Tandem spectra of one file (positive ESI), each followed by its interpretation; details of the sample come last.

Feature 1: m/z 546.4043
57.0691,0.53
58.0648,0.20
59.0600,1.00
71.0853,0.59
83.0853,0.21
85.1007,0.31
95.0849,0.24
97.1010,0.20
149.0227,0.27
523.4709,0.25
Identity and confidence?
Fragments with one fitting formula: 97.1010 C7H13+, 83.0853 C6H11+, 71.0853 C5H11+, 59.0600 C2H7N2+, 58.0648 C3H8N+. Elutes at 944 s.

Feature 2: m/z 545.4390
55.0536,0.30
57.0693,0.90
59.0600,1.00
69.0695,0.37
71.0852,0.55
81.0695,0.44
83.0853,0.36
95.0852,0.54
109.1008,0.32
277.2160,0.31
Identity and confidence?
Fragments with one fitting formula: 95.0852 C7H11+, 83.0853 C6H11+, 81.0695 C6H9+, 71.0852 C5H11+, 69.0695 C5H9+, 59.0600 C2H7N2+. Elutes at 946 s.

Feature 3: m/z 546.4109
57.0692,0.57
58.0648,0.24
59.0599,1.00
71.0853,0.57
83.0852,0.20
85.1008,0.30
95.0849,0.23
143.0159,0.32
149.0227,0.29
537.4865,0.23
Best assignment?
Fragments with one fitting formula: 85.1008 C6H13+, 83.0852 C6H11+, 71.0853 C5H11+, 59.0599 C2H7N2+, 58.0648 C3H8N+. Elutes at 947 s.

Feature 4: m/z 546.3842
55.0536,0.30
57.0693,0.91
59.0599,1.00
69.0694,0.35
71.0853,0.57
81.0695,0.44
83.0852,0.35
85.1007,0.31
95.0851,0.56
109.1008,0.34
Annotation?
Fragments with one fitting formula: 83.0852 C6H11+, 81.0695 C6H9+, 71.0853 C5H11+. Elutes at 946 s.

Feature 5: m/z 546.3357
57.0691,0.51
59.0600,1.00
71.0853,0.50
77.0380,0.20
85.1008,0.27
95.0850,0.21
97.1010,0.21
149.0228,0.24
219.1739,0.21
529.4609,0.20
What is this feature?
Fragments with one fitting formula: 97.1010 C7H13+, 85.1008 C6H13+, 71.0853 C5H11+, 59.0600 C2H7N2+. Elutes at 958 s.

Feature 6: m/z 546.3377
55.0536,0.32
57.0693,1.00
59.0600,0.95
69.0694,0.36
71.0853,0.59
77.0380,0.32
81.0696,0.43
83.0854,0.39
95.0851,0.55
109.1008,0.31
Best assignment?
Fragments with one fitting formula: 95.0851 C7H11+, 83.0854 C6H11+, 81.0696 C6H9+, 71.0853 C5H11+, 59.0600 C2H7N2+. Elutes at 956 s.

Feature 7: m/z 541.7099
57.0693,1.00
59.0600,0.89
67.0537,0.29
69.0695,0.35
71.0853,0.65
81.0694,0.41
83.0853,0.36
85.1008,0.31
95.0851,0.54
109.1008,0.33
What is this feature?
Fragments with one fitting formula: 109.1008 C8H13+, 95.0851 C7H11+, 85.1008 C6H13+, 83.0853 C6H11+, 71.0853 C5H11+, 69.0695 C5H9+, 59.0600 C2H7N2+. Elutes at 959 s.

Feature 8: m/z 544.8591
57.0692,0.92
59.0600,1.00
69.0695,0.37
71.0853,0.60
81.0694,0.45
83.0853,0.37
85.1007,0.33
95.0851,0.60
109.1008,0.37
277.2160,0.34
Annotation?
Fragments with one fitting formula: 109.1008 C8H13+, 95.0851 C7H11+, 83.0853 C6H11+, 71.0853 C5H11+, 59.0600 C2H7N2+. Elutes at 961 s.

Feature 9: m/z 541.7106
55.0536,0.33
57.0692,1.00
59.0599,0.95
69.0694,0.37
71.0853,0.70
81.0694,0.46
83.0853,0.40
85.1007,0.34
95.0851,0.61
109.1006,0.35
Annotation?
Fragments with one fitting formula: 83.0853 C6H11+, 71.0853 C5H11+, 59.0599 C2H7N2+. Elutes at 960 s.

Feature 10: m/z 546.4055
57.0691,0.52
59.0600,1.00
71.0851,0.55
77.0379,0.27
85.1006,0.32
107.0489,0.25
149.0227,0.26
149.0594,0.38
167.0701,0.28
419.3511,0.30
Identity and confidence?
Fragments with one fitting formula: 107.0489 C7H7O+, 71.0851 C5H11+, 59.0600 C2H7N2+. Elutes at 955 s.

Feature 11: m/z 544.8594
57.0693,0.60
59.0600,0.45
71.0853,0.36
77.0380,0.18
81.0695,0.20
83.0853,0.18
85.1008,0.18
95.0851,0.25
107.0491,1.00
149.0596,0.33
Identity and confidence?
Fragments with one fitting formula: 107.0491 C7H7O+, 85.1008 C6H13+, 83.0853 C6H11+, 81.0695 C6H9+, 71.0853 C5H11+, 59.0600 C2H7N2+. Elutes at 950 s.

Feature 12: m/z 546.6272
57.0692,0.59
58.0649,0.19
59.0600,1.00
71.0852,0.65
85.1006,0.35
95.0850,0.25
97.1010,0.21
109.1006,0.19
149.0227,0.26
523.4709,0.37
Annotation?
Fragments with one fitting formula: 97.1010 C7H13+, 71.0852 C5H11+, 59.0600 C2H7N2+, 58.0649 C3H8N+. Elutes at 941 s.

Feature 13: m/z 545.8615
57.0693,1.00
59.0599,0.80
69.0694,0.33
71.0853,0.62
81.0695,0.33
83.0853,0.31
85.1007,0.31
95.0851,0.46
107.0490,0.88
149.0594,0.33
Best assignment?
Fragments with one fitting formula: 107.0490 C7H7O+, 83.0853 C6H11+, 81.0695 C6H9+, 71.0853 C5H11+. Elutes at 949 s.

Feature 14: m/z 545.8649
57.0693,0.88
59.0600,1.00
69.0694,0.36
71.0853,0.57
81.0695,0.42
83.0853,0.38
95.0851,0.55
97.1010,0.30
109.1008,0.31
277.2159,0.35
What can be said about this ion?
Fragments with one fitting formula: 97.1010 C7H13+, 95.0851 C7H11+, 83.0853 C6H11+, 81.0695 C6H9+, 71.0853 C5H11+, 59.0600 C2H7N2+. Elutes at 945 s.

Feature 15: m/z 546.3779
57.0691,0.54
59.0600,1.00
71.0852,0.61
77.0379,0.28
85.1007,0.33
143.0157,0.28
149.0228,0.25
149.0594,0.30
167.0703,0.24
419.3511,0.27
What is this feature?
Fragments with one fitting formula: 71.0852 C5H11+, 59.0600 C2H7N2+. Elutes at 948 s.

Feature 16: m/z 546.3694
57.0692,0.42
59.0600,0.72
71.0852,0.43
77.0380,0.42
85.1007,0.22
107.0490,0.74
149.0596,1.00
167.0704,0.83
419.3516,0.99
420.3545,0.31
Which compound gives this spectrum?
Fragments with one fitting formula: 167.0704 C9H11O3+, 107.0490 C7H7O+, 71.0852 C5H11+, 59.0600 C2H7N2+. Elutes at 953 s.

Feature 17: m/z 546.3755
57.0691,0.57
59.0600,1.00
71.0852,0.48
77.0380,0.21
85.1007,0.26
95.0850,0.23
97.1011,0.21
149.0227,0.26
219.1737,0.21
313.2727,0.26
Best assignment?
Fragments with one fitting formula: 97.1011 C7H13+, 71.0852 C5H11+, 59.0600 C2H7N2+. Elutes at 960 s.

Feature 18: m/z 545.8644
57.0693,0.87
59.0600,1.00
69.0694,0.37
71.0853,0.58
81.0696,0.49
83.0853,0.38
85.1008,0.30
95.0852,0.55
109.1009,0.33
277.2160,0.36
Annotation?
Fragments with one fitting formula: 109.1009 C8H13+, 95.0852 C7H11+, 85.1008 C6H13+, 83.0853 C6H11+, 81.0696 C6H9+, 71.0853 C5H11+, 59.0600 C2H7N2+. Elutes at 944 s.

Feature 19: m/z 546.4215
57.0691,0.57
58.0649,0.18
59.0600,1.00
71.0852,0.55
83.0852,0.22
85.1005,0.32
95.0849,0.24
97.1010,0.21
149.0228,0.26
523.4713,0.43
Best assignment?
Fragments with one fitting formula: 97.1010 C7H13+, 83.0852 C6H11+, 71.0852 C5H11+, 59.0600 C2H7N2+, 58.0649 C3H8N+. Elutes at 943 s.

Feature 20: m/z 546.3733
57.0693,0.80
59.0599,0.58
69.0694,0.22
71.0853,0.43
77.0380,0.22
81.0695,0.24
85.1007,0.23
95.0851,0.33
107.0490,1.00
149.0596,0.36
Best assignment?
Fragments with one fitting formula: 107.0490 C7H7O+, 81.0695 C6H9+, 71.0853 C5H11+. Elutes at 953 s.

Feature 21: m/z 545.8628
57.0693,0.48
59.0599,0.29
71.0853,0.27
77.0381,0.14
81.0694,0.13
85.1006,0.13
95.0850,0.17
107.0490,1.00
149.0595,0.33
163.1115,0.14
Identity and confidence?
Fragments with one fitting formula: 163.1115 C11H15O+, 107.0490 C7H7O+, 71.0853 C5H11+. Elutes at 951 s.

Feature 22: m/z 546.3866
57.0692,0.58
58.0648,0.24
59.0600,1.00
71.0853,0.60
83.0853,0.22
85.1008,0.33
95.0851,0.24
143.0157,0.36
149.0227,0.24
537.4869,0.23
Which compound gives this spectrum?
Fragments with one fitting formula: 85.1008 C6H13+, 83.0853 C6H11+, 71.0853 C5H11+, 59.0600 C2H7N2+, 58.0648 C3H8N+. Elutes at 948 s.

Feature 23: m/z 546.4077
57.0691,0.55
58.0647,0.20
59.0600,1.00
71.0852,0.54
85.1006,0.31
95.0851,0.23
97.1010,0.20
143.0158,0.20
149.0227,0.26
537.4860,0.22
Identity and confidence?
Fragments with one fitting formula: 97.1010 C7H13+, 71.0852 C5H11+, 59.0600 C2H7N2+, 58.0647 C3H8N+. Elutes at 946 s.

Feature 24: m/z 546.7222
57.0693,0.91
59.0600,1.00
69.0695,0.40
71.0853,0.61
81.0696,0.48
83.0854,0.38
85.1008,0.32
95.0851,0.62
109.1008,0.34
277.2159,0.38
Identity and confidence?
Fragments with one fitting formula: 109.1008 C8H13+, 95.0851 C7H11+, 83.0854 C6H11+, 81.0696 C6H9+, 71.0853 C5H11+, 69.0695 C5H9+, 59.0600 C2H7N2+. Elutes at 943 s.

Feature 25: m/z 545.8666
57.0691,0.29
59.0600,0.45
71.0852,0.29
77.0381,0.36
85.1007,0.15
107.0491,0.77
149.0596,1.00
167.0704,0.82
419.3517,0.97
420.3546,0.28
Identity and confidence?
Fragments with one fitting formula: 167.0704 C9H11O3+, 107.0491 C7H7O+, 71.0852 C5H11+, 59.0600 C2H7N2+. Elutes at 952 s.

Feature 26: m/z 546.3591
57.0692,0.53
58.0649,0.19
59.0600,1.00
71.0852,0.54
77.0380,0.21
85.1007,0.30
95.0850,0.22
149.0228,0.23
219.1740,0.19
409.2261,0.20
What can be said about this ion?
Fragments with one fitting formula: 71.0852 C5H11+, 59.0600 C2H7N2+, 58.0649 C3H8N+. Elutes at 955 s.

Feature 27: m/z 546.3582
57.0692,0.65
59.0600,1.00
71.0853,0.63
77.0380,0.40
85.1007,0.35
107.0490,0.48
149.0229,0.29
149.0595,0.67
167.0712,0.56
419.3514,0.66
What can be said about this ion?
Fragments with one fitting formula: 107.0490 C7H7O+, 71.0853 C5H11+, 59.0600 C2H7N2+. Elutes at 949 s.

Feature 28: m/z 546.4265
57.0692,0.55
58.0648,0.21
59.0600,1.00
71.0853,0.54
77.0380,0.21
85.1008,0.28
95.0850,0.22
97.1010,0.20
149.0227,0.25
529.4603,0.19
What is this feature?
Fragments with one fitting formula: 97.1010 C7H13+, 71.0853 C5H11+, 59.0600 C2H7N2+, 58.0648 C3H8N+. Elutes at 957 s.

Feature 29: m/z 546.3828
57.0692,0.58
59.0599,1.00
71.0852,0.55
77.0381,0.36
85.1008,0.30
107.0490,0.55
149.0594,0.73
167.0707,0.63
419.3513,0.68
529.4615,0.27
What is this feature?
Fragments with one fitting formula: 167.0707 C9H11O3+, 107.0490 C7H7O+, 85.1008 C6H13+, 71.0852 C5H11+. Elutes at 954 s.

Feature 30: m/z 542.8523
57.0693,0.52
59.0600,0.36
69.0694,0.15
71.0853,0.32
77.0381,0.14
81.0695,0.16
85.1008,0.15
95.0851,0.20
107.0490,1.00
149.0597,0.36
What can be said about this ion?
Fragments with one fitting formula: 107.0490 C7H7O+, 81.0695 C6H9+, 71.0853 C5H11+, 59.0600 C2H7N2+. Elutes at 952 s.

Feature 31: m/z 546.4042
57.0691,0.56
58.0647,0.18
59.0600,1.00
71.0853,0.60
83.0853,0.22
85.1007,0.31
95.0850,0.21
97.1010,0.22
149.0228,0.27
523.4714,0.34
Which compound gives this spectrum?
Fragments with one fitting formula: 97.1010 C7H13+, 83.0853 C6H11+, 71.0853 C5H11+, 59.0600 C2H7N2+, 58.0647 C3H8N+. Elutes at 944 s.

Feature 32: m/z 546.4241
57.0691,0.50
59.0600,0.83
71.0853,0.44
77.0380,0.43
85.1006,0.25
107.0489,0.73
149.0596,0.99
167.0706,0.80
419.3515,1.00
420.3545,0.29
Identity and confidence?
Fragments with one fitting formula: 167.0706 C9H11O3+, 107.0489 C7H7O+, 71.0853 C5H11+, 59.0600 C2H7N2+. Elutes at 950 s.

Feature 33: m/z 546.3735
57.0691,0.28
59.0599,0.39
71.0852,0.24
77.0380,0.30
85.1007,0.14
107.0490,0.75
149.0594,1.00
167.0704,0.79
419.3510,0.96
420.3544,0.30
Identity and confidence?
Fragments with one fitting formula: 167.0704 C9H11O3+, 107.0490 C7H7O+, 71.0852 C5H11+, 59.0599 C2H7N2+. Elutes at 951 s.

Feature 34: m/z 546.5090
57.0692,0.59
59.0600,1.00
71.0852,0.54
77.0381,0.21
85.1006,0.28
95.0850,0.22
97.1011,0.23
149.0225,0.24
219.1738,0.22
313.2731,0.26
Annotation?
Fragments with one fitting formula: 97.1011 C7H13+, 71.0852 C5H11+, 59.0600 C2H7N2+. Elutes at 959 s.

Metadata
Source given for the study: Water
Method: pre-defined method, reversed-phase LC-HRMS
Material: drinking water passive sampler extract
Repository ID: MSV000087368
